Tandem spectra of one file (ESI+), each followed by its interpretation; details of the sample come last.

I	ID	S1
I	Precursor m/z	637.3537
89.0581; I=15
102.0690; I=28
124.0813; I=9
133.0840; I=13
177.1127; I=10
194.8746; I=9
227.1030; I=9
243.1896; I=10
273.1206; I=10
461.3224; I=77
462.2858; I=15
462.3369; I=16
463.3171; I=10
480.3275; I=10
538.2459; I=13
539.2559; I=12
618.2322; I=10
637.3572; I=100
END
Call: Ion formula C32H54NaO11+; adduct and structure open. This ion alone may not settle the call. Eluted at 4.4 min.

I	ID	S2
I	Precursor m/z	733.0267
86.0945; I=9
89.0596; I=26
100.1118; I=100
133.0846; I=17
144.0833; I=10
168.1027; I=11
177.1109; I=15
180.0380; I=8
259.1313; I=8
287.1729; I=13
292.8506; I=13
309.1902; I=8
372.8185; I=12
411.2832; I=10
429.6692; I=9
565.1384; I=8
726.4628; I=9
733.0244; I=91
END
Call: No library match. No formula scored well. By mass alone: 100.1118 C6H14N+, 89.0596 C4H9O2+. Eluted at 4.6 min.

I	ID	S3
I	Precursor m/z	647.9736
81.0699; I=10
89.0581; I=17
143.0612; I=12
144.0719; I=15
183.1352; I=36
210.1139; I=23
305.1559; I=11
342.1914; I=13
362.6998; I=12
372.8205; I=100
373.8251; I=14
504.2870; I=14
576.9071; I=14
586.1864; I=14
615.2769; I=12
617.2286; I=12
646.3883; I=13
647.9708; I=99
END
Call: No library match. No formula scored well. By mass alone: 81.0699 C6H9+. Eluted at 4.7 min.

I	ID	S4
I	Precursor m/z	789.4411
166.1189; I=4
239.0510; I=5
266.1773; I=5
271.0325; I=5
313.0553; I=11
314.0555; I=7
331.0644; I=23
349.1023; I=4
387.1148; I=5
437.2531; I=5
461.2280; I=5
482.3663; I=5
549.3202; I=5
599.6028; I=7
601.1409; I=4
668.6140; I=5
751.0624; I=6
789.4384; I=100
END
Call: Best ion formula, uncertain: C41H66NaO13+. A better scan would help confirm this. Eluted at 5.0 min.

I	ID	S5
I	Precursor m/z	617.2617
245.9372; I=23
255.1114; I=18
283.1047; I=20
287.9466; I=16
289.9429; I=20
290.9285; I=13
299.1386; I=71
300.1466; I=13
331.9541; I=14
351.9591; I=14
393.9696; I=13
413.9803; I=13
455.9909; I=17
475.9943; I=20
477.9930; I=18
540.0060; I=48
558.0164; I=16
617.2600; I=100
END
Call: Best ion formula, uncertain: C33H37N4O8+. A better scan would help confirm this. Much of the strong signal is not assigned to this ion. Eluted at 5.0 min.

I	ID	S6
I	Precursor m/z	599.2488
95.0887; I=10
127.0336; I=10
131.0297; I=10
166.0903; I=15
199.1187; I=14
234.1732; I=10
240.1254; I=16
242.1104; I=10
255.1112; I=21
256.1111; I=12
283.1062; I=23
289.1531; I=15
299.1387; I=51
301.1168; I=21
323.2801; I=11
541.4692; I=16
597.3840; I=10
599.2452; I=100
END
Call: Best ion formula, uncertain: C33H35N4O7+. A better scan would help confirm this. Eluted at 5.4 min.
Peak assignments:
- 599.2452 = C33H35N4O7+ precursor
- 301.1168 = C16H17N2O4+
- 299.1387 = C17H19N2O3+
- 289.1531 = C16H21N2O3+
- 283.1062 = C16H15N2O3+
- 256.1111 = C19H14N+
- 240.1254 = C15H16N2O+•
- 199.1187 = C8H15N4O2+

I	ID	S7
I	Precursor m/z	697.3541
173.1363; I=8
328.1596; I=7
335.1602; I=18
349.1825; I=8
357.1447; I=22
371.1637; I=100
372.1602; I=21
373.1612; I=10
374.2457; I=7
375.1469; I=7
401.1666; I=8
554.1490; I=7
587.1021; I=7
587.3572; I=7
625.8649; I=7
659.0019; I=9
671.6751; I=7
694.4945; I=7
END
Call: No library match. No formula scored well. Eluted at 5.6 min.

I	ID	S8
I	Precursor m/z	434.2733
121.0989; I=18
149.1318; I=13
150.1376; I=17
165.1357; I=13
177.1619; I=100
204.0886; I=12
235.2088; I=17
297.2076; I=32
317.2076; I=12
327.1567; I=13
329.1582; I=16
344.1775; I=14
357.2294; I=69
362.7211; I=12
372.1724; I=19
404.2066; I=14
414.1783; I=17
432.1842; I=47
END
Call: Best ion formula, uncertain: C21H40NO8+. A better scan would help confirm this. Much of the strong signal is not assigned to this ion. Eluted at 6.0 min.

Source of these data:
Source: Homo sapiens
MS platform: maXis
Study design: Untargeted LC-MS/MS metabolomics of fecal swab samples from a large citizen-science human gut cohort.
Material: feces
Clinical group: unhealthy (not otherwise specified)
Extract: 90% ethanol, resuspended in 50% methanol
Dataset: AmericanGut3K dataset
Tags: Fecal
MassIVE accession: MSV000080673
